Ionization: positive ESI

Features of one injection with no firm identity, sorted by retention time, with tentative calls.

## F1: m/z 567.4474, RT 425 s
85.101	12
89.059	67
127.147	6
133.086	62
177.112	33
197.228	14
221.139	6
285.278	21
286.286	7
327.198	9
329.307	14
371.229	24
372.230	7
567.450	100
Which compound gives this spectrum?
By mass alone: 133.086 C6H13O3+, 127.147 C9H19+, 89.059 C4H9O2+, 85.101 C6H13+. No formula scored well. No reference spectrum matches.

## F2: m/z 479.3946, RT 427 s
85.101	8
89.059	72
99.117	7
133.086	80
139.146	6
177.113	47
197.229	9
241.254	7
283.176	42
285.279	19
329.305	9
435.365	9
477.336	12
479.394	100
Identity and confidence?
C26H55O7+; most likely C26H54O7 as [M+H]+. No structure assigned. This scan alone may not settle the call.
Assigned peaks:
m/z 85.101 C6H13+
m/z 99.117 C7H15+
m/z 285.279 C18H37O2+ (C8H18O5 lost)
m/z 329.305 C20H41O3+ (C6H14O4 lost)
m/z 435.365 C24H51O6+ (C2H4O lost)
m/z 479.394 C26H55O7+ precursor
Chance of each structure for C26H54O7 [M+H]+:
3,6,9,12,15,18-Hexaoxadotriacontan-1-ol, CCCCCCCCCCCCCCOCCOCCOCCOCCOCCOCCO 0.18
CCCCCCCCCCOCCOCCOCCOCCOCCOCCCCCCO 0.03
other 0.79

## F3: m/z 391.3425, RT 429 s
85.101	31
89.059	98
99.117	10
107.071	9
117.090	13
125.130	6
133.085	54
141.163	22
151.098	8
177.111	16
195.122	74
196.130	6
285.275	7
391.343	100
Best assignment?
Tentatively 2-[2-[2-(2-tetradecoxyethoxy)ethoxy]ethoxy]ethanol, CCCCCCCCCCCCCCOCCOCCOCCOCCO or a related isomer (C22H46O5, [M+H]+). Class: Organooxygen compounds.
Assigned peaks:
m/z 85.101 C6H13+
m/z 99.117 C7H15+
m/z 141.163 C10H21+
m/z 195.122 C8H19O5+ (C14H28 lost)
m/z 391.343 C22H47O5+ precursor
Chance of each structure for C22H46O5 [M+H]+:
2-[2-[2-(2-tetradecoxyethoxy)ethoxy]ethoxy]ethanol, CCCCCCCCCCCCCCOCCOCCOCCOCCO 0.69
other 0.31

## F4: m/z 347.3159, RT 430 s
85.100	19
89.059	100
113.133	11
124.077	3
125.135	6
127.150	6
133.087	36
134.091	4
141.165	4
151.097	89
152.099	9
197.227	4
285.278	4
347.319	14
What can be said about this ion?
C20H43O4+; most likely C20H42O4 as [M+H]+. No structure assigned. This scan alone may not settle the call.
Assigned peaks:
m/z 85.100 C6H13+
m/z 113.133 C8H17+
m/z 151.097 C6H15O4+ (C14H28 lost)
m/z 197.227 C14H29+ (C6H14O4 lost)
Chance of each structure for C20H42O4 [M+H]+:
2-[2-(2-tetradecoxyethoxy)ethoxy]ethanol, CCCCCCCCCCCCCCOCCOCCOCCO 0.35
2-[2-(2-tetradecan-5-yloxyethoxy)ethoxy]ethanol, CCCCCCCCCC(CCCC)OCCOCCOCCO 0.03
other 0.62

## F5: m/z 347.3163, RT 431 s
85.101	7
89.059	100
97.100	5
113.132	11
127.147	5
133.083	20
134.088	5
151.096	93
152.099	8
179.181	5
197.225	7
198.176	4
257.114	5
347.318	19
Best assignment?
Likely 2-[2-(2-tetradecoxyethoxy)ethoxy]ethanol, CCCCCCCCCCCCCCOCCOCCOCCO or a close isomer (C20H42O4, [M+H]+). Class: Organooxygen compounds.
Assigned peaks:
m/z 85.101 C6H13+
m/z 97.100 C7H13+
m/z 113.132 C8H17+
m/z 127.147 C9H19+
m/z 151.096 C6H15O4+ (C14H28 lost)
m/z 347.318 C20H43O4+ precursor
Chance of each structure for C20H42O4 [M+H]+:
2-[2-(2-tetradecoxyethoxy)ethoxy]ethanol, CCCCCCCCCCCCCCOCCOCCOCCO 0.71
other 0.29

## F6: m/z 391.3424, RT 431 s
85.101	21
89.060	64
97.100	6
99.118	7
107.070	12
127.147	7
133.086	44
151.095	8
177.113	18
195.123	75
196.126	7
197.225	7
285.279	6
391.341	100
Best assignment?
C22H47O5+; most likely C22H46O5 as [M+H]+. No structure assigned. This scan alone may not settle the call.
Assigned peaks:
m/z 85.101 C6H13+
m/z 107.070 C4H11O3+
m/z 127.147 C9H19+
m/z 197.225 C14H29+ (C8H18O5 lost)
m/z 285.279 C18H37O2+ (C4H10O3 lost)
m/z 391.341 C22H47O5+ precursor
Chance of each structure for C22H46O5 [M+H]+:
2-[2-[2-(2-tetradecoxyethoxy)ethoxy]ethoxy]ethanol, CCCCCCCCCCCCCCOCCOCCOCCOCCO 0.27
2-[2-[2-(2-tetradecan-6-yloxyethoxy)ethoxy]ethoxy]ethanol, CCCCCCCCC(CCCCC)OCCOCCOCCOCCO 0.05
1-[2-[2-[2-(2-hexoxyethoxy)ethoxy]ethoxy]ethoxy]octane, CCCCCCCCOCCOCCOCCOCCOCCCCCC 0.05
1-[2-[2-[2-(2-heptoxyethoxy)ethoxy]ethoxy]ethoxy]heptane, CCCCCCCOCCOCCOCCOCCOCCCCCCC 0.04
2-[2-[2-(2-tetradecan-4-yloxyethoxy)ethoxy]ethoxy]ethanol, CCCCCCCCCCC(CCC)OCCOCCOCCOCCO 0.03
other 0.56

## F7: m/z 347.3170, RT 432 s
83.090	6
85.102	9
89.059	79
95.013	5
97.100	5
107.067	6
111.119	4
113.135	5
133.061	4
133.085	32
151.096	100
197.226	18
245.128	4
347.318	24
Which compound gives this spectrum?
Likely 2-[2-(2-tetradecoxyethoxy)ethoxy]ethanol, CCCCCCCCCCCCCCOCCOCCOCCO or a close isomer (C20H42O4, [M+H]+). Class: Organooxygen compounds.
Assigned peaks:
m/z 151.096 C6H15O4+ (C14H28 lost)
m/z 197.226 C14H29+ (C6H14O4 lost)
m/z 347.318 C20H43O4+ precursor
Chance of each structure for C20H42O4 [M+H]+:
2-[2-(2-tetradecoxyethoxy)ethoxy]ethanol, CCCCCCCCCCCCCCOCCOCCOCCO 0.71
other 0.29

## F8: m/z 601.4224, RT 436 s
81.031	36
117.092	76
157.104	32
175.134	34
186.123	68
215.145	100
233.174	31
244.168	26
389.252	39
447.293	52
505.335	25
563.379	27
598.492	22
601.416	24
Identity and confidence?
No formula scored well. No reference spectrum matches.

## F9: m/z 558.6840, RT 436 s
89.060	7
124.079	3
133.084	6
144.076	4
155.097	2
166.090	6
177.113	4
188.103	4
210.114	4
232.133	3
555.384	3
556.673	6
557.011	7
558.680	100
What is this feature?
By mass alone: 144.076 C5H10N3O2+, 89.060 C4H9O2+. No formula scored well. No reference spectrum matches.

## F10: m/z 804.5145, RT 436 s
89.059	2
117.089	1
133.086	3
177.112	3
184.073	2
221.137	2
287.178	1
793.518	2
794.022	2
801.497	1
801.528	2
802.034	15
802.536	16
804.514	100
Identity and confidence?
By mass alone: 133.086 C6H13O3+, 89.059 C4H9O2+. No formula scored well. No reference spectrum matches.

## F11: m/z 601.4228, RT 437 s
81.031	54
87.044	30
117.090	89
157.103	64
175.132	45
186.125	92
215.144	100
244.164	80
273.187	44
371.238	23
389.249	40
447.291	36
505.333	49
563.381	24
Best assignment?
By mass alone: 87.044 C4H7O2+. No formula scored well. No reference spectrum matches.

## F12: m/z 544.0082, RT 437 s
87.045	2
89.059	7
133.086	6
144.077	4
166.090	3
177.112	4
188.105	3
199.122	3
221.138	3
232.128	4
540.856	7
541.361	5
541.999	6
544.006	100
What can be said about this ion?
By mass alone: 133.086 C6H13O3+, 89.059 C4H9O2+. No formula scored well. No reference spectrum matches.

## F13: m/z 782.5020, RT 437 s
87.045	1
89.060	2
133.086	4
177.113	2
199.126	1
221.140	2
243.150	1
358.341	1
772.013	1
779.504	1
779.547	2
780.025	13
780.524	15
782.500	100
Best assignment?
By mass alone: 133.086 C6H13O3+, 89.060 C4H9O2+. No formula scored well. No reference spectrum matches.

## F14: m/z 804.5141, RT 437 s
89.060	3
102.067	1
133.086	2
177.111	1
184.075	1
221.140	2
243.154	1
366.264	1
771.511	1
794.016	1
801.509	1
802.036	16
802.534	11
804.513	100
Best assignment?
By mass alone: 133.086 C6H13O3+, 89.060 C4H9O2+. No formula scored well. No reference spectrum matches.

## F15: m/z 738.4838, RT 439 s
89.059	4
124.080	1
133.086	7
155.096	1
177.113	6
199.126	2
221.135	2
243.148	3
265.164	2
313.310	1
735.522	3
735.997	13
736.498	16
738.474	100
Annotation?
By mass alone: 133.086 C6H13O3+, 89.059 C4H9O2+. No formula scored well. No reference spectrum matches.

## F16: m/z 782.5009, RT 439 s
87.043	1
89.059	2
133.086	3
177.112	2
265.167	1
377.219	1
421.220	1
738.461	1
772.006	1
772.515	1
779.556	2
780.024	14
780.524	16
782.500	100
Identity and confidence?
By mass alone: 133.086 C6H13O3+, 89.059 C4H9O2+. No formula scored well. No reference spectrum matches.

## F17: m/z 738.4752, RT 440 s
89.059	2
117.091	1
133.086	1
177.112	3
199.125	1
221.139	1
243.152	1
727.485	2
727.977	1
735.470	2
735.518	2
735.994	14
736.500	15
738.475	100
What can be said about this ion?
By mass alone: 133.086 C6H13O3+, 89.059 C4H9O2+. No formula scored well. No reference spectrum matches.

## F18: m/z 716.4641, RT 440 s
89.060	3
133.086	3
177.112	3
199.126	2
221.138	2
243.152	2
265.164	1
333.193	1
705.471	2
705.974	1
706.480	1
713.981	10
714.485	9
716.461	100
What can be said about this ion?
Best ion formula, uncertain: C34H70NO12S+. This scan alone may not settle the call.

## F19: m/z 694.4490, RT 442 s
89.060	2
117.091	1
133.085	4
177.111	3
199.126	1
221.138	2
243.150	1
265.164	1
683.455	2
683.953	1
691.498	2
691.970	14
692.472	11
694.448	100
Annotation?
By mass alone: 117.091 C6H13O2+, 89.060 C4H9O2+. No formula scored well. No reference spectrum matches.

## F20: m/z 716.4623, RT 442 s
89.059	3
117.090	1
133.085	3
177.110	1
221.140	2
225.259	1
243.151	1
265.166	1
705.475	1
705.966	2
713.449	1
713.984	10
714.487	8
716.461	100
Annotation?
Best ion formula, uncertain: C34H70NO12S+. This scan alone may not settle the call.

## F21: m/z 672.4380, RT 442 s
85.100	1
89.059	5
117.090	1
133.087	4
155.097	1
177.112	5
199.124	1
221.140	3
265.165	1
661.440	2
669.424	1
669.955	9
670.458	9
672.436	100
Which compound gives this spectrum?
By mass alone: 89.059 C4H9O2+, 85.100 C6H13+. No formula scored well. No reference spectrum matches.

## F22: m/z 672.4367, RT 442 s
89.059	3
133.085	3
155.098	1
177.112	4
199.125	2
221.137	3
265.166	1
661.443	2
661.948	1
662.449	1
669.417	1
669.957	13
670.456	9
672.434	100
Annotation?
By mass alone: 133.085 C6H13O3+, 89.059 C4H9O2+. No formula scored well. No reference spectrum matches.

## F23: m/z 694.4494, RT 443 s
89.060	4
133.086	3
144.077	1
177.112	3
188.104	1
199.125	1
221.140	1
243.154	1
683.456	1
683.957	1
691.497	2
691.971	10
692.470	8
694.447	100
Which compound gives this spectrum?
By mass alone: 133.086 C6H13O3+, 89.060 C4H9O2+. No formula scored well. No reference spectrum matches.

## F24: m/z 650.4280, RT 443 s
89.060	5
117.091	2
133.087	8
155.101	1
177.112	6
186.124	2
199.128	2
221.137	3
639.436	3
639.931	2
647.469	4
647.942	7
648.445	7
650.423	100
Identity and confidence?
By mass alone: 117.091 C6H13O2+, 89.060 C4H9O2+. No formula scored well. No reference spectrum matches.

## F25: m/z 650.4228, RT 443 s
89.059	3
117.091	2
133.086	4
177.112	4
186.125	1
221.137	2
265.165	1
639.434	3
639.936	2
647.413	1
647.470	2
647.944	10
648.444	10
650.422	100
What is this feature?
By mass alone: 133.086 C6H13O3+, 117.091 C6H13O2+, 89.059 C4H9O2+. No formula scored well. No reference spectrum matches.

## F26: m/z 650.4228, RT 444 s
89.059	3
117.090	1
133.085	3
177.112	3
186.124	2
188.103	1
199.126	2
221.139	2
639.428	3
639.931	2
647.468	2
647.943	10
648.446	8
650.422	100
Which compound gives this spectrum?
By mass alone: 133.085 C6H13O3+, 89.059 C4H9O2+. No formula scored well. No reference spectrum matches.

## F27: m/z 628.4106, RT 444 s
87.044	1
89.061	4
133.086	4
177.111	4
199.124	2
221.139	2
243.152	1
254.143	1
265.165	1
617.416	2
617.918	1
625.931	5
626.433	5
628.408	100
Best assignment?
Best ion formula, uncertain: C30H62NO10S+. This scan alone may not settle the call.

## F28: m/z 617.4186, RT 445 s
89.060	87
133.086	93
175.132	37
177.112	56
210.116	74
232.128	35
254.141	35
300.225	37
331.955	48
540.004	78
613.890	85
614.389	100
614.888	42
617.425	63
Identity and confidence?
By mass alone: 89.060 C4H9O2+. No formula scored well. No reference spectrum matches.

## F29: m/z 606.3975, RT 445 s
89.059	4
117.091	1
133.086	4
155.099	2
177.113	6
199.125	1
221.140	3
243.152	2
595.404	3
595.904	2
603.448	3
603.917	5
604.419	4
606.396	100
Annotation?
By mass alone: 133.086 C6H13O3+, 117.091 C6H13O2+, 89.059 C4H9O2+. No formula scored well. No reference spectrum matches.
